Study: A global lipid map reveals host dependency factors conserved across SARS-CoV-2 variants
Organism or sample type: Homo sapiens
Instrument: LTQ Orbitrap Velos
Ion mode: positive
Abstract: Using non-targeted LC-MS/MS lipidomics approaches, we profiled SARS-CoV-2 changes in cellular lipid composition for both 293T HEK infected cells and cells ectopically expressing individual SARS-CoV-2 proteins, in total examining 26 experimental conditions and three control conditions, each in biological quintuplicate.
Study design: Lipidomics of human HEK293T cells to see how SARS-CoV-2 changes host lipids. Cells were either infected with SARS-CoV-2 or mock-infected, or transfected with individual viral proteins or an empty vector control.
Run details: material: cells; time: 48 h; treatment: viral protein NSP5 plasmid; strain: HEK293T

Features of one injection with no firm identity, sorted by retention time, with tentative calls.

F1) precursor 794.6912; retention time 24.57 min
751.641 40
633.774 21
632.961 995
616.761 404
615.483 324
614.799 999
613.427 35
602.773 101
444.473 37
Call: The ion is C48H92NO7+. This scan alone may not settle the call. Much of the strong signal is not assigned to this ion.

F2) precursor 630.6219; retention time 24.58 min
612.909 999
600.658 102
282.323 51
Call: The ion is C42H80NO2+. This scan alone may not settle the call. Much of the strong signal is not assigned to this ion.

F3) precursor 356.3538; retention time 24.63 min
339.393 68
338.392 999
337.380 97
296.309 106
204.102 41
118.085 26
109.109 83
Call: The ion is C22H46NO2+. Much of the strong signal is not assigned to this ion.

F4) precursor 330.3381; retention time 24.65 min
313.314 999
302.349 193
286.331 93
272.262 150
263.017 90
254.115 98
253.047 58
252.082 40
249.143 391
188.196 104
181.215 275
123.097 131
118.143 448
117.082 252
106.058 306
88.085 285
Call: C20H44NO2+; most likely C20H40O2 as [M+NH4]+. No structure assigned. Much of the strong signal is not assigned to this ion.

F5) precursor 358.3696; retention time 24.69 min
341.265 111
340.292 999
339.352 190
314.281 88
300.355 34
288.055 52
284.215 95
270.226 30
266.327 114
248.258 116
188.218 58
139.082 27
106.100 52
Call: Best ion formula, uncertain: C22H48NO2+. Much of the strong signal is not assigned to this ion.

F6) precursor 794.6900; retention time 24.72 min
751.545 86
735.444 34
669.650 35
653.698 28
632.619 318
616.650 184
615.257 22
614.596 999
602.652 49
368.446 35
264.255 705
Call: The ion is C48H92NO7+. This scan alone may not settle the call.

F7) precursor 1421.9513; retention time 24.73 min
1408.573 29
1356.184 37
1305.415 38
847.464 30
712.271 38
601.520 230
585.223 58
575.505 350
573.490 361
547.475 154
274.971 999 C3H10NaO9P2+
256.960 132 C3H8NaO8P2+
237.223 60 C16H29O+
123.117 49 C9H15+
121.102 41 C9H13+
109.102 41 C8H13+
97.102 44 C7H13+
95.086 47 C7H11+
Call: A weak lead: CL 68:5, C77H140O17P2, [M+Na]+. Another ion of the same compound would help confirm this. (p = 0.62)

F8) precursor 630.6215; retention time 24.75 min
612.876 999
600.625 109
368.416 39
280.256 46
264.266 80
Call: Reads as inorganic or metal-containing ion. (p = 0.80)

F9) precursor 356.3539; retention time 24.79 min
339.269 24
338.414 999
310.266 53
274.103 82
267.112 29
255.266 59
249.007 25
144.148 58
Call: The ion is C22H46NO2+. Much of the strong signal is not assigned to this ion.

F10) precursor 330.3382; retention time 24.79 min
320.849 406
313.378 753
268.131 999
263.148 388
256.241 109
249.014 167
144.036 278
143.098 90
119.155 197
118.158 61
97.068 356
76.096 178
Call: Best ion formula, uncertain: C20H44NO2+. Much of the strong signal is not assigned to this ion.

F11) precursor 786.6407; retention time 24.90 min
423.385 104 C27H51O3+
395.354 999 C25H47O3+
392.294 150 C20H43NO4P+
367.322 135 C23H43O3+
321.316 40 C22H41O+
313.275 60 C19H37O3+
294.317 71 C20H40N+
184.074 229 C5H15NO4P+
111.117 22
109.102 29
97.102 37
95.086 33
Call: A weak lead: PE O-40:2, C45H88NO7P, [M+H]+. (p = 0.55)

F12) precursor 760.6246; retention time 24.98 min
742.660 198
448.352 221
420.284 36
397.400 131
392.297 999 C27H38NO+
369.351 315
364.266 278 C25H34NO+
313.230 38
184.040 165
Call: Best ion formula, uncertain: C43H87NO7P+. This scan alone may not settle the call. (p = 0.81)

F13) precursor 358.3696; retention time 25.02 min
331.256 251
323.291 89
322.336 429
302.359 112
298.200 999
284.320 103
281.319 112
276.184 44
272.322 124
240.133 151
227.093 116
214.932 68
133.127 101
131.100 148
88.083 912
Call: Best ion formula, uncertain: C22H48NO2+.

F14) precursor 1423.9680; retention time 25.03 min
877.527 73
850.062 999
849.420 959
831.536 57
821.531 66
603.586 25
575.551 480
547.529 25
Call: Best ion formula, uncertain: C77H142NaO17P2+. This scan alone may not settle the call. Much of the strong signal is not assigned to this ion.

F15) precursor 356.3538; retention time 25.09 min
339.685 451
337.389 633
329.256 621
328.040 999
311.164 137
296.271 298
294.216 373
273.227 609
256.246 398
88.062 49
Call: The ion is C22H46NO2+.

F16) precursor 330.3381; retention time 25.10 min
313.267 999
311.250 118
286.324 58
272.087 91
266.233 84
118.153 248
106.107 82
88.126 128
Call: Best ion formula, uncertain: C20H44NO2+. Much of the strong signal is not assigned to this ion.

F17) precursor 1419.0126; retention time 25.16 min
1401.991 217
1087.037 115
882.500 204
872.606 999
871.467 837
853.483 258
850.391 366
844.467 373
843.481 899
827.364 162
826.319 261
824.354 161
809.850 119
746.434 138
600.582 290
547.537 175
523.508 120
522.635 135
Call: Best ion formula, uncertain: C77H146NO17P2+. Much of the strong signal is not assigned to this ion.

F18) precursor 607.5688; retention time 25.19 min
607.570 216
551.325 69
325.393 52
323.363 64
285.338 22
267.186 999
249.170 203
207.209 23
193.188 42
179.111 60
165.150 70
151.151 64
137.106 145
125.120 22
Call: The ion is C39H75O4+. This scan alone may not settle the call. Much of the strong signal is not assigned to this ion.

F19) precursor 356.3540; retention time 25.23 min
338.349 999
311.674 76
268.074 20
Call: Best ion formula, uncertain: C22H46NO2+. Much of the strong signal is not assigned to this ion.

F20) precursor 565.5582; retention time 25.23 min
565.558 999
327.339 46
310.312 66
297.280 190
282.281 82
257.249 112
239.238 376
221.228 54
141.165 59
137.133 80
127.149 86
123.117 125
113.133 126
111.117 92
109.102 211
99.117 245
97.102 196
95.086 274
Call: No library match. Candidate ion formulas, none certain: C37H73O3+, score 0.81. If right, neutral C37H72O3, [M+H]+. If C37H73O3+: fragments: 297.280 C19H37O2+, 257.249 C16H33O2+, 239.238 C16H31O+, 221.228 C16H29+, 141.165 C10H21+, 137.133 C10H17+, 127.149 C9H19+, 123.117 C9H15+, 113.133 C8H17+, 111.117 C8H15+, 109.102 C8H13+, 99.117 C7H15+, 97.102 C7H13+, 95.086 C7H11+.

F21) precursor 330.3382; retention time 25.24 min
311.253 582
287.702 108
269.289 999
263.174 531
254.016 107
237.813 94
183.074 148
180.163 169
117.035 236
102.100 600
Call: Best ion formula, uncertain: C20H44NO2+. Much of the strong signal is not assigned to this ion.

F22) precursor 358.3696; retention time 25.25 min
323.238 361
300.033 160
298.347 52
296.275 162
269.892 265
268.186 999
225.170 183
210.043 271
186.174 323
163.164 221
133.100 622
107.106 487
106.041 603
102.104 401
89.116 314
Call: Best ion formula, uncertain: C22H48NO2+.

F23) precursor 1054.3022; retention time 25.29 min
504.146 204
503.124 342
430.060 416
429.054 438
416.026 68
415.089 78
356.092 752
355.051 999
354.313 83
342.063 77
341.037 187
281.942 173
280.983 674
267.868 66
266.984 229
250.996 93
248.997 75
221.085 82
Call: Reads as siloxane background ion. This scan alone may not settle the call. (p = 0.93)

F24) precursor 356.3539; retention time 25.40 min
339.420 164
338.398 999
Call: The ion is C22H46NO2+. Much of the strong signal is not assigned to this ion.

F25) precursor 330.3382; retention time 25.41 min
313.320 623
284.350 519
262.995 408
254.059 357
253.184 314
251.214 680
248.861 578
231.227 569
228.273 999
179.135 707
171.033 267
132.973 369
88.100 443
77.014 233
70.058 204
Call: Best ion formula, uncertain: C20H44NO2+. Much of the strong signal is not assigned to this ion.
